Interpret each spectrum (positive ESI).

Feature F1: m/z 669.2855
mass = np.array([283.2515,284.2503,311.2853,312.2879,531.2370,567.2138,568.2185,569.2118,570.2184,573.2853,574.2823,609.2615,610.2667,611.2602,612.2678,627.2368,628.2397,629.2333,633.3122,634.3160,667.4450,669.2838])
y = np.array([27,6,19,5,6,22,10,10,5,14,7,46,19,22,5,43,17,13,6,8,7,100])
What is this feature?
Precursor loses C3H6 to 627.2368, C2H4O2 to 609.2615. Observed at 6.9 min.

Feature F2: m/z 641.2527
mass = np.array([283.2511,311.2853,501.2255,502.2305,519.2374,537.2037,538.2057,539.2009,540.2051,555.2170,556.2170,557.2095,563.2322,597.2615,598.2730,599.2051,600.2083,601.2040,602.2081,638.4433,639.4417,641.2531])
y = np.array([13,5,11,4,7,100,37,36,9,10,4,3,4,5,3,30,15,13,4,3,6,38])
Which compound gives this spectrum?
Precursor loses C3H6 to 599.2051. Observed at 7.0 min.

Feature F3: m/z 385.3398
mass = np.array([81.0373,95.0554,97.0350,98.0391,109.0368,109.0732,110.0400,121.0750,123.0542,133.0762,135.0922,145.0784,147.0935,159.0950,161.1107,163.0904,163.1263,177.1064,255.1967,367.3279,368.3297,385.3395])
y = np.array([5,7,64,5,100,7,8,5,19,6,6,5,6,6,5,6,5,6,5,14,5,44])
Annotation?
Precursor loses H2O to 367.3279. Small ions: 135.0922 C8H11N2+, 133.0762 C8H9N2+. Observed at 7.0 min.

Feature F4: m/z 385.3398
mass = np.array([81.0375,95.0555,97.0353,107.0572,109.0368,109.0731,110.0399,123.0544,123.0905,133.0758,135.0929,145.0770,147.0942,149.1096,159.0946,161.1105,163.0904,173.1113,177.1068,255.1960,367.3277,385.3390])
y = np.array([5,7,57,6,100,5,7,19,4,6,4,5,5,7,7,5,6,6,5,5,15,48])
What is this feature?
Precursor loses H2O to 367.3277. Small ions: 133.0758 C8H9N2+. Observed at 7.0 min.

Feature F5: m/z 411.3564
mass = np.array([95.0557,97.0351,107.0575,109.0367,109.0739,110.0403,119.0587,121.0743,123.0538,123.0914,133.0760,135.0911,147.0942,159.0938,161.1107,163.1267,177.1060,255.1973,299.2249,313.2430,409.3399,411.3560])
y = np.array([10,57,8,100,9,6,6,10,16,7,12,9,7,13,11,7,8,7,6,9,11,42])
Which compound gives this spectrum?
Small ions: 135.0911 C8H11N2+, 133.0760 C8H9N2+, 123.0914 C7H11N2+. Observed at 7.1 min.

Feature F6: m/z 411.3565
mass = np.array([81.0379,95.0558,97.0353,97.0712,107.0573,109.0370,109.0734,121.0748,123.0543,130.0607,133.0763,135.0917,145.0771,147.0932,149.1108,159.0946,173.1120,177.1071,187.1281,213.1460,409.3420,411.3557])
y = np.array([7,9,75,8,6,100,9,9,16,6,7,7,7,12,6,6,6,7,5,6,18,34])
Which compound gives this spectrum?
Small ions: 135.0917 C8H11N2+, 133.0763 C8H9N2+. Observed at 7.1 min.

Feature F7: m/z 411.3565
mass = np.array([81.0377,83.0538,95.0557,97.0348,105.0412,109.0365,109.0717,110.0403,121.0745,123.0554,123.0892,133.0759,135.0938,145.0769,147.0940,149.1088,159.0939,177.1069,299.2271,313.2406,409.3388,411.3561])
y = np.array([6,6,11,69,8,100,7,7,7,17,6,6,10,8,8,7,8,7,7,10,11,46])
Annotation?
Small ions: 133.0759 C8H9N2+, 123.0554 C6H7N2O+. Observed at 7.1 min.

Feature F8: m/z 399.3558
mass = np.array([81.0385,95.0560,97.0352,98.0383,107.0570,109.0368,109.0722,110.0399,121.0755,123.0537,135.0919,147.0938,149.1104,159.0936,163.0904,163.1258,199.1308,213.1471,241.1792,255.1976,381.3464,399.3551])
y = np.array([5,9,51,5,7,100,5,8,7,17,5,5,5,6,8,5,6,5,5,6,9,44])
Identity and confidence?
Small ions: 135.0919 C8H11N2+, 121.0755 C7H9N2+. Observed at 7.2 min.

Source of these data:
Species: Moorena bouillonii
Acquired on: impact HD
Run details: extract: dichloromethane-methanol (2:1); material: cyanobacterial biomass; setting: Guam; latitude and longitude as deposited: 13.65 N, 144.85 E; shrimp association: shrimp
Dataset: Moorena bouillonii extracts
Keywords: Cyanobacterium, Moorena bouillonii
